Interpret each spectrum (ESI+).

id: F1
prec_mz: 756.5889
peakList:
  184.073: 138  # C5H15NO4P+
  262.254: 21  # C18H32N+
  263.258: 23
  557.543: 13
  575.562: 16
  576.567: 93
  594.580: 71  # C38H76NO3+
  615.530: 34
  738.613: 210
  756.590: 999  # C43H83NO7P+ precursor
Interpretation: Best ion formula, uncertain: C43H83NO7P+. Eluted at 7.0 min.

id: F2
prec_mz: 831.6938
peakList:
  184.072: 125  # C9H12O4+•
  467.362: 27  # C23H52N2O5P+
  603.533: 112
  646.580: 33
  648.575: 11
  651.639: 33  # C41H83N2O3+
  744.553: 88
  773.607: 12
  813.682: 40  # C47H94N2O6P+ loss of H2O
  831.689: 999  # C47H96N2O7P+ precursor
Interpretation: Best ion formula, uncertain: C47H96N2O7P+. Eluted at 7.1 min.

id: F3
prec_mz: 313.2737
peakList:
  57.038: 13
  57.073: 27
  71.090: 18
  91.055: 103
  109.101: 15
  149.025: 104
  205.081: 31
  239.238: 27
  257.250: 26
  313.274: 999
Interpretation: Best ion formula, uncertain: C19H37O3+. May be an in-source fragment. Eluted at 7.1 min.

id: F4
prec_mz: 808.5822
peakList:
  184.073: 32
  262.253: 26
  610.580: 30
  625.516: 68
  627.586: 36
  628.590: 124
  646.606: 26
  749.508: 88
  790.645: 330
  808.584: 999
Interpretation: Best ion formula, uncertain: C44H84NNaO8P+. Eluted at 7.1 min.

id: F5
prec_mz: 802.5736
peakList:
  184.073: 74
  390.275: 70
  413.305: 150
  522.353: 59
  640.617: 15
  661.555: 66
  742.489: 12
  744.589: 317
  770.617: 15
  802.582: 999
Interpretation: Ion formula C47H81NO7P+; adduct and structure open. Eluted at 7.2 min.

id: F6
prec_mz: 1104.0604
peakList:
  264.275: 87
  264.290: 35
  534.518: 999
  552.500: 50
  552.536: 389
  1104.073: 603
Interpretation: Best ion formula, uncertain: C70H139N2O6+. Much of the strong signal is not assigned to this ion. Eluted at 7.2 min.

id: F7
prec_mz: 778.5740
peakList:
  387.290: 125  # C25H39O3+
  389.306: 234  # C25H41O3+
  390.278: 109
  392.293: 55
  415.322: 10
  512.313: 18  # C27H47NO6P+
  637.555: 371
  760.569: 14
  776.087: 9
  778.574: 999  # C45H81NO7P+ precursor
Interpretation: Ion formula C45H81NO7P+; adduct and structure open. Eluted at 7.3 min.

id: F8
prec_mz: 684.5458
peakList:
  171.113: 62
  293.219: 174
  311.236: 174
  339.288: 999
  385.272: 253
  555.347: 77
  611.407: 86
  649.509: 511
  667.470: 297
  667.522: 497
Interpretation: Neutral losses: NH3 to 667.522, H2O + NH3 to 649.509. Eluted at 7.6 min.

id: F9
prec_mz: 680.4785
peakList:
  439.202: 58  # C26H32O4P+
  495.266: 200  # C30H40O4P+
  551.328: 277  # C34H48O4P+
  607.391: 416  # C38H56O4P+ loss of C4H11N
  663.453: 999  # C42H64O4P+ loss of NH3
  680.481: 152  # C42H67NO4P+ precursor
Interpretation: [M+NH4]+ of C42H63O4P; best candidate, uncertain: Tris(2,4-di-tert-butylphenyl)phosphate, CC(C)(C)c1ccc(OP(=O)(Oc2ccc(C(C)(C)C)cc2C(C)(C)C)Oc2ccc(C(C)(C)C)cc2C(C)(C)C)c(C(C)(C)C)c1. Eluted at 7.6 min.
Chance of each structure for C42H63O4P [M+NH4]+: Tris(2,4-di-tert-butylphenyl)phosphate, CC(C)(C)c1ccc(OP(=O)(Oc2ccc(C(C)(C)C)cc2C(C)(C)C)Oc2ccc(C(C)(C)C)cc2C(C)(C)C)c(C(C)(C)C)c1 (0.61); tris(3,5-ditert-butylphenyl) phosphate, CC(C)(C)c1cc(OP(=O)(Oc2cc(C(C)(C)C)cc(C(C)(C)C)c2)Oc2cc(C(C)(C)C)cc(C(C)(C)C)c2)cc(C(C)(C)C)c1 (0.04); something else (0.35)

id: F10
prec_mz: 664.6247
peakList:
  252.269: 60  # C17H34N+
  264.268: 268  # C18H34N+
  282.280: 33
  496.274: 62
  552.335: 83
  608.397: 73
  616.602: 105  # C41H78NO2+ loss of CH4O2
  628.602: 322  # C42H78NO2+ loss of 2 H2O
  646.613: 999  # C42H80NO3+ loss of H2O
  664.626: 244  # C42H82NO4+ precursor
Interpretation: Tentatively the lipid Cer 42:2;O3 (C42H81NO4, [M+H]+). Eluted at 7.8 min.

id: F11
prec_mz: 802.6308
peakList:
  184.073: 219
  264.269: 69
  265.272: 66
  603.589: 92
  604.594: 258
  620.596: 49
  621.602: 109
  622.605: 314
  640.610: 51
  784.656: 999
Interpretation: Best ion formula, uncertain: C45H89NO8P+. A better scan would help confirm this. Eluted at 7.8 min.

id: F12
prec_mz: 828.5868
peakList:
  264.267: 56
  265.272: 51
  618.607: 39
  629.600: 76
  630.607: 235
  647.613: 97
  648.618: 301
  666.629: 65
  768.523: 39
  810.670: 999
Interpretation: Ion formula C47H84NNaO7P+; adduct and structure open. This ion alone may not settle the call. Eluted at 7.8 min.

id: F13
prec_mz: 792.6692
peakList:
  252.269: 21  # C17H34N+
  264.269: 159  # C18H34N+
  282.280: 24  # C18H36NO+
  444.330: 8  # C24H46NO6+
  600.608: 24  # C41H78NO+
  612.607: 170  # C42H78NO+
  614.623: 45  # C42H80NO+
  630.618: 85  # C42H80NO2+
  790.136: 20
  792.669: 999  # C48H90NO7+ precursor
Interpretation: Best ion formula, uncertain: C48H90NO7+. Eluted at 7.9 min.

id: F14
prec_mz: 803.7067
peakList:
  184.073: 79
  284.295: 20
  605.607: 32
  622.612: 112  # C40H80NO3+
  623.615: 579  # C44H79O+
  640.622: 186  # C40H82NO4+
  641.625: 999  # C44H81O2+
Interpretation: Likely the lipid HexCer 40:0;O2 (C46H91NO8, [M+NH4]+). Eluted at 8.0 min.

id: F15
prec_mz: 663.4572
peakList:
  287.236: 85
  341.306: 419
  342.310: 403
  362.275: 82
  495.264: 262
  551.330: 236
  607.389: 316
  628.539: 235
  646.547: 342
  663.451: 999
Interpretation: Best ion formula, uncertain: C42H64O4P+. Eluted at 8.0 min.

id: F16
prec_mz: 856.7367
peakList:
  395.349: 58
  657.639: 61  # C41H85O5+
  658.639: 193  # C40H84NO5+
  659.596: 176  # C43H79O4+
  675.642: 88  # C48H83O+
  676.650: 248  # C48H84O+•
  677.607: 58  # C43H81O5+
  694.668: 64  # C44H88NO4+
  780.670: 103
  838.700: 999  # C54H94O6+•
Interpretation: Best ion formula, uncertain: C54H98NO6+. A better scan would help confirm this. Eluted at 8.2 min.

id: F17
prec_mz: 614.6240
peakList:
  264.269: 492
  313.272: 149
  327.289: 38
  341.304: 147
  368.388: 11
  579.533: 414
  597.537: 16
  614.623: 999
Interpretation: Tentatively the lipid Cer 42:1;O2 (C42H83NO3, [M+H-2H2O]+). Eluted at 8.4 min.

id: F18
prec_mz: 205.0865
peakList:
  65.045: 36
  93.035: 36
  121.031: 118
  149.024: 999  # C8H5O3+ loss of C4H8
  163.070: 24
  163.966: 103
  169.969: 49
  187.992: 35
  205.083: 54
Interpretation: Likely Monobutyl phthalate, CCCCOC(=O)c1ccccc1C(=O)O or a close isomer (C12H14O4, [M+H-H2O]+). Eluted at 8.5 min.
Chance of each structure for C12H14O4 [M+H-H2O]+: Monobutyl phthalate, CCCCOC(=O)c1ccccc1C(=O)O (0.39); something else (0.61)

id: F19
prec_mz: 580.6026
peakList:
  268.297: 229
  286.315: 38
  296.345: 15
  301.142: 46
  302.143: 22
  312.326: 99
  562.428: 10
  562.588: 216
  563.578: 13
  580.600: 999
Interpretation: Best ion formula, uncertain: C38H78NO2+. A better scan would help confirm this. Eluted at 8.5 min.

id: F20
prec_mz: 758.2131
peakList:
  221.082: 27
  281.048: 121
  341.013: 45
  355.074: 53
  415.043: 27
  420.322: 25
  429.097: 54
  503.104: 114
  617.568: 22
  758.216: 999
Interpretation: Reads as siloxane background ion. A better scan would help confirm this. Eluted at 8.6 min.

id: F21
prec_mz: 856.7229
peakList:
  184.073: 98
  264.268: 88  # C18H34N+
  646.647: 49  # C43H84NO2+
  658.647: 303  # C44H84NO2+
  660.661: 35
  676.657: 384  # C44H86NO3+
  694.670: 46  # C44H88NO4+
  838.711: 999  # C50H96NO8+ loss of H2O
  844.679: 38
  845.681: 58
Interpretation: Tentatively the lipid HexCer 44:1;O3 (C50H97NO9, [M+H]+). Eluted at 8.7 min.

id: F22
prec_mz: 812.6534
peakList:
  264.267: 50
  390.276: 55  # C20H41NO4P+
  392.292: 60  # C20H43NO4P+
  421.368: 139  # C27H49O3+
  423.383: 125  # C27H51O3+
  614.624: 37  # C42H80NO+
  632.633: 118  # C42H82NO2+
  671.631: 90  # C45H83O3+
  794.681: 292
  812.657: 999  # C47H91NO7P+ precursor
Interpretation: Ion formula C47H91NO7P+; adduct and structure open. Eluted at 8.8 min.

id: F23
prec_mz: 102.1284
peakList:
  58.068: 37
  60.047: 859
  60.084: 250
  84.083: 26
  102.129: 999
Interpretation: Best ion formula, uncertain: C6H16N+. Eluted at 8.8 min.

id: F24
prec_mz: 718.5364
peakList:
  184.072: 37
  282.278: 906  # C18H36NO+
  283.278: 26
  339.288: 860  # C21H39O3+
  369.334: 29
  577.516: 158
  603.534: 211
  700.525: 70  # C39H75NO7P+ loss of H2O
  701.511: 44  # C39H74O8P+ loss of NH3
  718.538: 999  # C39H77NO8P+ precursor
Interpretation: Ion C39H77NO8P+, likely [M+H]+ of C39H76NO8P; structure open. Class: Glycerophospholipids. Eluted at 8.9 min.
Chance of each structure for C39H76NO8P [M+H]+: CCCCCCCCC=CCCCCCCCC(=O)OCC(O)COP(=O)(O)OCCNC(=O)CCCCCCCCCCCCCCC (0.30); CCCCCCCCCCCCC=COCC(COP(=O)(O)OCCNC(=O)CCCCCCCCCCCCCCC)OC(=O)CCC (0.04); something else (0.66)

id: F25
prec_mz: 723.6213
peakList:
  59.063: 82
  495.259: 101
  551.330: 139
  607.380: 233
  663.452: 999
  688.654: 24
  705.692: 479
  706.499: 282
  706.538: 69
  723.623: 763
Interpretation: Best ion formula, uncertain: C43H83N2O6+. This ion alone may not settle the call. Eluted at 8.9 min.

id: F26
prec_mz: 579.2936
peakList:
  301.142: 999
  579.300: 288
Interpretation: Best ion formula, uncertain: C32H44NaO8+. Eluted at 9.0 min.

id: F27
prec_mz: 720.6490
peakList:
  184.072: 89
  337.274: 134  # C21H37O3+
  339.293: 259  # C24H37N+•
  419.353: 54  # C27H47O3+
  421.367: 294  # C27H49O3+
  423.379: 227
  605.551: 987  # C39H73O4+
  685.609: 997
  703.624: 297  # C45H83O5+ loss of NH3
  720.647: 999  # C45H86NO5+ precursor
Interpretation: Ion formula C45H86NO5+; adduct and structure open. Eluted at 9.0 min.

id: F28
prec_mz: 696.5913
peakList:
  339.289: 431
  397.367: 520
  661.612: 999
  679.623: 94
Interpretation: Best ion formula, uncertain: C45H78NO4+. A better scan would help confirm this. Eluted at 9.3 min.

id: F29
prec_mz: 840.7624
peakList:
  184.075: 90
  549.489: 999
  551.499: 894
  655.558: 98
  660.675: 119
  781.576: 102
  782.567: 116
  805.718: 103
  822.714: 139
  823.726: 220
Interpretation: Best ion formula, uncertain: C51H102NO7+. Eluted at 9.3 min.

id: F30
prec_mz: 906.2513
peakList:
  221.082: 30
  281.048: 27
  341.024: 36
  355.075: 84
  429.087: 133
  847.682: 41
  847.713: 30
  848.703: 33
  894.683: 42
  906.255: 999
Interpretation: Reads as siloxane background ion. A better scan would help confirm this. Eluted at 9.4 min.

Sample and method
Sample origin: Mus musculus
Time: 24 weeks of age
Treatment: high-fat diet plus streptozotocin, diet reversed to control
Strain: C57BL/6
Material: sciatic nerve
Study: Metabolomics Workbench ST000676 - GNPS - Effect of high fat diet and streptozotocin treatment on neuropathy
